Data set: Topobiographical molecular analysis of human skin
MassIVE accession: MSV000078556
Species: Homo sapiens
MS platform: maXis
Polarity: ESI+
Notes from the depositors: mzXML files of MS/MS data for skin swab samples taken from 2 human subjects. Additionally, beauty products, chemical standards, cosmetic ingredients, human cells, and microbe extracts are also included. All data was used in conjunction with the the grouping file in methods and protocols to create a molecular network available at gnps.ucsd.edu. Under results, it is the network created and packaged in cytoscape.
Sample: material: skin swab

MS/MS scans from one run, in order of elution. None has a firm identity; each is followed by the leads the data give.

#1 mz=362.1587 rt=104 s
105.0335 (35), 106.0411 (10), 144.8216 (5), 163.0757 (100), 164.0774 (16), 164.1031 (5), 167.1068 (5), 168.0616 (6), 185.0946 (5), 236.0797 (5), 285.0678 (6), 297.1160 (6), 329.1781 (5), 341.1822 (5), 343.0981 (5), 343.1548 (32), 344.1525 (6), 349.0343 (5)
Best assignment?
Tentative composition C19H24NO6+. Confidence 0.59.
Peak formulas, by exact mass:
- 185.0946: C13H13O+
- 167.1068: C10H15O2+
- 163.0757: C10H11O2+
- 105.0335: C7H5O+

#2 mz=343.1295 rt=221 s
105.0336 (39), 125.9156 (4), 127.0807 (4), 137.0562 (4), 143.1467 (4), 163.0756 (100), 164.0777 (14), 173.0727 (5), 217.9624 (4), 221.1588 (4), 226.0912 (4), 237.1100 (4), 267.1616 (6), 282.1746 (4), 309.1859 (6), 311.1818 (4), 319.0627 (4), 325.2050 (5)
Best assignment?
Tentative composition C13H24N2NaO5S+. This spectrum alone may not be enough to confirm it. Confidence 0.55.
Peak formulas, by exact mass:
- 163.0756: C10H11O2+
- 105.0336: C7H5O+

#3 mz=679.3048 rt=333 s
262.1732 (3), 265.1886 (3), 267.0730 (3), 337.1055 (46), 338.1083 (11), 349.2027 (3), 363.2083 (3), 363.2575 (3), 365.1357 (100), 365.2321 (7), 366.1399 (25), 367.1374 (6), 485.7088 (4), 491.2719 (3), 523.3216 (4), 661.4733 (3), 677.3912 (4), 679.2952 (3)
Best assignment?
Tentative composition C33H52KO12+. This ion alone may not settle the call. Confidence 0.59.
Peak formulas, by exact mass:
- 365.2321: C21H33O5+

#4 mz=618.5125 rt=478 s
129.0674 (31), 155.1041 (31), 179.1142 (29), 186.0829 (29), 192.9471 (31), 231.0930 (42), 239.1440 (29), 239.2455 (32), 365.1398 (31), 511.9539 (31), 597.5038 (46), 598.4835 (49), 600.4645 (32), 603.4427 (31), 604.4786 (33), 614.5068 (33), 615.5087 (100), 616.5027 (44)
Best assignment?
Tentative composition C38H68NO5+.

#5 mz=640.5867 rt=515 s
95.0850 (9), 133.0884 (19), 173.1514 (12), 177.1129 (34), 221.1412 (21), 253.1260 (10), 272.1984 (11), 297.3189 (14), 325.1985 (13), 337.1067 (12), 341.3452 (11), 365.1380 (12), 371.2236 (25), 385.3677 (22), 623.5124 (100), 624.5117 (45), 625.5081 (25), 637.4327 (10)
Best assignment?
Tentative composition C39H78NO5+.
